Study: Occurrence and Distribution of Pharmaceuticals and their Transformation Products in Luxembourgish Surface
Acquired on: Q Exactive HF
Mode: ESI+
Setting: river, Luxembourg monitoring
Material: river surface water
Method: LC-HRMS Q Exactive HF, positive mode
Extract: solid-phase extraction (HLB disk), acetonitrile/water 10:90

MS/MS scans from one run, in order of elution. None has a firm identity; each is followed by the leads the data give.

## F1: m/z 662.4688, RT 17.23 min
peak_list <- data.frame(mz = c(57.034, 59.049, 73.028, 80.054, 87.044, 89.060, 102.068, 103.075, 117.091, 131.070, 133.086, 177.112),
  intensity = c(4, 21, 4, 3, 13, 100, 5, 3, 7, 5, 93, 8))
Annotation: Likely formula C31H64O13 ([M+NH4]+, ion C31H68NO13+). Estimated probability 0.72.
Fragment ions: 177.112 C8H17O4+; 133.086 C6H13O3+; 131.070 C6H11O3+; 117.091 C6H13O2+; 89.060 C4H9O2+; 87.044 C4H7O2+; 73.028 C3H5O2+; 59.049 C3H7O+
Possible structures for C31H64O13 [M+NH4]+ (probability): 0.19 CCCCCCCOCCOCCOCCOCCOCCOCCOCCOCCOCCOCCOCCOCCO; 0.07 CC(CO)OCC(C)OCC(C)OCC(C)OCC(C)OCC(C)OCC(C)OCCOCCOCCOCCOCCO (in silico); 0.74 other

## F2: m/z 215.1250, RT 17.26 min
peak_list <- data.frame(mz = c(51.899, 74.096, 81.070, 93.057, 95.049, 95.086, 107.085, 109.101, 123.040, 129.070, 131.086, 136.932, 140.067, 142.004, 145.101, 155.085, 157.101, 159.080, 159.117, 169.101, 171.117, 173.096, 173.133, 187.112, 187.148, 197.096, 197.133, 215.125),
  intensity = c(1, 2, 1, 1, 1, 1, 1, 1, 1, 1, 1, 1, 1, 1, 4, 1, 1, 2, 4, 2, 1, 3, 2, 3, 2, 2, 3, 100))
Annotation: Fragments with one fitting formula: 74.096 C4H12N+. No confident formula. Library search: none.

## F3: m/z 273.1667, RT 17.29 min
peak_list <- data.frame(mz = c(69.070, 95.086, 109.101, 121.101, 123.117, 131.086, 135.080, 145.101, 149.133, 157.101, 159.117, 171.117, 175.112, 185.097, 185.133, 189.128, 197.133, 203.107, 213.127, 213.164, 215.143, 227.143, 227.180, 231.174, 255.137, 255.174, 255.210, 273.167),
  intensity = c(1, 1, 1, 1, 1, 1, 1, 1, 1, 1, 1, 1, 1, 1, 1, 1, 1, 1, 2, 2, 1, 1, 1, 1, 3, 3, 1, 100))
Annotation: Fragments with one fitting formula: 171.117 C13H15+, 159.117 C12H15+, 157.101 C12H13+, 149.133 C11H17+, 145.101 C11H13+, 131.086 C10H11+, 123.117 C9H15+, 121.101 C9H13+, 109.101 C8H13+, 95.086 C7H11+, 69.070 C5H9+. No confident formula. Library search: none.

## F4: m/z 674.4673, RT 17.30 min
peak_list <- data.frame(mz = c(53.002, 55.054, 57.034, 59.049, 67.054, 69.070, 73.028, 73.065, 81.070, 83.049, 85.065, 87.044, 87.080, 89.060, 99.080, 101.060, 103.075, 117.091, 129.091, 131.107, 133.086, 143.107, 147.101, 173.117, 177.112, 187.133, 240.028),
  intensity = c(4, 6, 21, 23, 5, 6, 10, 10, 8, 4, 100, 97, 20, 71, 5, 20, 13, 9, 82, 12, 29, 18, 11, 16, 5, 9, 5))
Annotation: Likely formula C32H64O13 ([M+NH4]+, ion C32H68NO13+). This scan alone may not settle the call. Estimated probability 0.86.
Fragment ions: 187.133 C10H19O3+; 177.112 C8H17O4+; 173.117 C9H17O3+; 147.101 C7H15O3+; 143.107 C8H15O2+; 133.086 C6H13O3+; 131.107 C7H15O2+; 129.091 C7H13O2+; 117.091 C6H13O2+; 103.075 C5H11O2+; 101.060 C5H9O2+; 99.080 C6H11O+; 89.060 C4H9O2+; 87.080 C5H11O+; 87.044 C4H7O2+; 85.065 C5H9O+; 83.049 C5H7O+; 81.070 C6H9+; 73.065 C4H9O+; 73.028 C3H5O2+; 69.070 C5H9+; 67.054 C5H7+; 59.049 C3H7O+; 57.034 C3H5O+; 55.054 C4H7+

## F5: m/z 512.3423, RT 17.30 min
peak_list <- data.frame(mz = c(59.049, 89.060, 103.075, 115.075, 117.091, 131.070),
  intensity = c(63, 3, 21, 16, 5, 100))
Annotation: Tentative composition C24H50NO10+. Estimated probability 0.64.
Fragment ions: 131.070 C6H11O3+; 117.091 C6H13O2+; 115.075 C6H11O2+; 103.075 C5H11O2+; 59.049 C3H7O+

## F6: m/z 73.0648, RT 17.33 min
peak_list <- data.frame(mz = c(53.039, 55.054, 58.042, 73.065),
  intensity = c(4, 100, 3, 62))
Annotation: Likely formula C4H8O ([M+H]+, ion C4H9O+). Likely class: Organooxygen compounds. Estimated probability 0.95.
Fragment ions: 73.065 C4H9O+ precursor; 55.054 C4H7+
Possible structures for C4H8O [M+H]+ (probability): 0.47 Butanone, CCC(C)=O; 0.11 2-methylpropanal, CC(C)C=O; 0.42 other

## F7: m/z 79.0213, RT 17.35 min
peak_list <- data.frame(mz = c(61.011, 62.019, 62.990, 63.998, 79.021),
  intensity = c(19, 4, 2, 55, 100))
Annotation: Best structure, with high confidence: Dimethyl sulfoxide, C[S+](C)[O-] (C2H6OS, [M+H]+). Estimated probability 0.90.
Fragment ions: 79.021 C2H7OS+ precursor; 61.011 C2H5S+
Possible structures for C2H6OS [M+H]+ (probability): 0.90 Dimethyl sulfoxide, C[S+](C)[O-]; 0.10 other

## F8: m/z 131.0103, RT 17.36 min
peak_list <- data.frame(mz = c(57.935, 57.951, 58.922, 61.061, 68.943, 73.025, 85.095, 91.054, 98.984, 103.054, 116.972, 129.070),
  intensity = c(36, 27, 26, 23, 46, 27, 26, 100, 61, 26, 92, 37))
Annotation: Reads as inorganic or metal-containing ion. Estimated probability 0.80.
